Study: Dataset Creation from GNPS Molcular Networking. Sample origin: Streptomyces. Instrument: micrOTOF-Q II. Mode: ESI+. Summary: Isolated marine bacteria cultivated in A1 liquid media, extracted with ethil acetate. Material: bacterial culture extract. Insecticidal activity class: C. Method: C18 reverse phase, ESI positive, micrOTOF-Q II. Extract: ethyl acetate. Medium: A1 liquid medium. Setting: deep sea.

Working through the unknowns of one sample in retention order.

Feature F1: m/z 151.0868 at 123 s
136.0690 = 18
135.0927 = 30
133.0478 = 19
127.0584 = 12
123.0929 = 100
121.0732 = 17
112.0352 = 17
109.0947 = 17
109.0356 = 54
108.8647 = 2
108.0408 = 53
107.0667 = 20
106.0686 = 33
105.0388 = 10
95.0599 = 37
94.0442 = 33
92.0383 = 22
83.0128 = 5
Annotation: Ion formula probably C8H11N2O+.

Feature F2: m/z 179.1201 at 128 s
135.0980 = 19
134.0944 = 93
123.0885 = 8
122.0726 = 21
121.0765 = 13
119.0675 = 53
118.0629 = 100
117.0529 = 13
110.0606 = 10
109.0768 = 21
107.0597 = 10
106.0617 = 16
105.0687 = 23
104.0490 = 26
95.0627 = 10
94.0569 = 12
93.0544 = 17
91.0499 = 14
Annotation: Low-mass fragments fit 110.0606 C6H8NO+.

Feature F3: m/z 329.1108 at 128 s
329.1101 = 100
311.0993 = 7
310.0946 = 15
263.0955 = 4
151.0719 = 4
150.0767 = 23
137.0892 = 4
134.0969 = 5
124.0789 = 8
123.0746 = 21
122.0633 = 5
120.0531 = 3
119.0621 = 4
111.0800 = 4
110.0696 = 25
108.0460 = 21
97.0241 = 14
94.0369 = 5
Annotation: Low-mass fragments fit 134.0969 C9H12N+.

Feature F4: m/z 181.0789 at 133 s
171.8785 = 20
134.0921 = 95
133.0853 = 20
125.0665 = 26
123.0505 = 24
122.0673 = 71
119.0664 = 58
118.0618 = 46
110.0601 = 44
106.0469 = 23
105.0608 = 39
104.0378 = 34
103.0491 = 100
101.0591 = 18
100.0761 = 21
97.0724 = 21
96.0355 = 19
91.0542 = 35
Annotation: Mass differences fit C2H5NO2 to 106.0469. Low-mass fragments fit 103.0491 C3H7N2O2+, 91.0542 C7H7+.

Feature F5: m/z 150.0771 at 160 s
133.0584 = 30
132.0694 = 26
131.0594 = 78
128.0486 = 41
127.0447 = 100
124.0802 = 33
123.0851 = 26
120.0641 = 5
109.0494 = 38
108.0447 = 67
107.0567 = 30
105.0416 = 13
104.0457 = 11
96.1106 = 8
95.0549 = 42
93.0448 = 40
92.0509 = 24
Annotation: Ion formula probably C6H8N5+. Much of the strong signal is not assigned to this ion.

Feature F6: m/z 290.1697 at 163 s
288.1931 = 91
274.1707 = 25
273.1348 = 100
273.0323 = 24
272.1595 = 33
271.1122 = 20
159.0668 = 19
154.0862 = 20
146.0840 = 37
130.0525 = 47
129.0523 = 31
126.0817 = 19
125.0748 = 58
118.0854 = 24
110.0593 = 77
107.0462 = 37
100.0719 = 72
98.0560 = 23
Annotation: Mass differences fit H2O to 272.1595. Low-mass fragments fit 154.0862 C8H12NO2+, 118.0854 C5H12NO2+.

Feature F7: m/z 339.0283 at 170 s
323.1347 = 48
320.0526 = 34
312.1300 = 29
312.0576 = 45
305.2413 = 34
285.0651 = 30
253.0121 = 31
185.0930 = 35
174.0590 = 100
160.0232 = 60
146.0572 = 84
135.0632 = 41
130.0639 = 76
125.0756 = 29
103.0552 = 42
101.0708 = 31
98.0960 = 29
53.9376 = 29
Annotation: Low-mass fragments fit 101.0708 C4H9N2O+, 98.0960 C6H12N+.

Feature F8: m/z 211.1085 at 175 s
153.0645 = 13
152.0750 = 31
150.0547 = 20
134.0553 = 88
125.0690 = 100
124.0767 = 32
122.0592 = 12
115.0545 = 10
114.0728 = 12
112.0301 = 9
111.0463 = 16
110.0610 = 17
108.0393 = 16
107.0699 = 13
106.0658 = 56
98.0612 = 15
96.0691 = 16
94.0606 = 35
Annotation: Ion formula probably C10H15N2O3+. The call may need more than this one scan. Much of the strong signal is not assigned to this ion.

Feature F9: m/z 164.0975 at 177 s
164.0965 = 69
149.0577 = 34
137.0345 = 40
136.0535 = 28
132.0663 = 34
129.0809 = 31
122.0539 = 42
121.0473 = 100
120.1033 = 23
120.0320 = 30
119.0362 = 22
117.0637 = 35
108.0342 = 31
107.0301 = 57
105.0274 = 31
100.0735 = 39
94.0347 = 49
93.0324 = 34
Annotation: Mass differences fit C4H8 to 108.0342.

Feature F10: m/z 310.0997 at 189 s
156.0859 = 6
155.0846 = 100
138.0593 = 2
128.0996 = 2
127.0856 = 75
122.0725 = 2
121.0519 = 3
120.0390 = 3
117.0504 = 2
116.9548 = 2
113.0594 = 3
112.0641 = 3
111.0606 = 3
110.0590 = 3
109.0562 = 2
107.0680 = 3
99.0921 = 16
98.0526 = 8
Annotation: Low-mass fragments fit 155.0846 C12H11+, 99.0921 C5H11N2+.

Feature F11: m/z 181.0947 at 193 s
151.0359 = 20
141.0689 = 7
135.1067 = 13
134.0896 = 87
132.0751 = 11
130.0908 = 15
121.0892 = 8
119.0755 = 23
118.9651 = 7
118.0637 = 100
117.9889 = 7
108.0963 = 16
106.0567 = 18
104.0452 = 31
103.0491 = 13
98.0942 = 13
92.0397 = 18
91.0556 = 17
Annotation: Low-mass fragments fit 103.0491 C3H7N2O2+.

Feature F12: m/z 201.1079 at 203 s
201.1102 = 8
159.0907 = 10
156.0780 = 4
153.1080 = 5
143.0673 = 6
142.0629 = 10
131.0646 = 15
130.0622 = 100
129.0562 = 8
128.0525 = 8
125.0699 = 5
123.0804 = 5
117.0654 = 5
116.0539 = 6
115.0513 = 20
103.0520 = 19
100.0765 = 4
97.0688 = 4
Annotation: Unknown.

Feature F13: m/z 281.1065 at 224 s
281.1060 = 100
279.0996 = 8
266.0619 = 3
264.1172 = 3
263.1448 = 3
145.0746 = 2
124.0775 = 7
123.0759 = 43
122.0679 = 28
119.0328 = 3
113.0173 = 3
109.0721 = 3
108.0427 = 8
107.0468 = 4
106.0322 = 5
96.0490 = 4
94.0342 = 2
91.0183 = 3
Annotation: Ion formula probably C12H17N4O2S+.

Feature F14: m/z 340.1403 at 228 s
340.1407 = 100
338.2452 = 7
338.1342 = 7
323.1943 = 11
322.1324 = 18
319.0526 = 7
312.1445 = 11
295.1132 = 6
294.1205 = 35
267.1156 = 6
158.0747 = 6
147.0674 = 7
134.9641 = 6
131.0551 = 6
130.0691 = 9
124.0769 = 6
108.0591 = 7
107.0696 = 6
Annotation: Mass differences fit CO to 312.1445. Low-mass fragments fit 107.0696 C4H11O3+.

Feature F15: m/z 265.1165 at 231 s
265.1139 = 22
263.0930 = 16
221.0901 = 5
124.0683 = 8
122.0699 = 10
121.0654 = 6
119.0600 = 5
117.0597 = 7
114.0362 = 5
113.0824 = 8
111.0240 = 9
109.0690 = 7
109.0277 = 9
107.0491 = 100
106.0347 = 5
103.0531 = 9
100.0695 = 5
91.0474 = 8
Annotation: Low-mass fragments fit 121.0654 C8H9O+, 107.0491 C7H7O+.
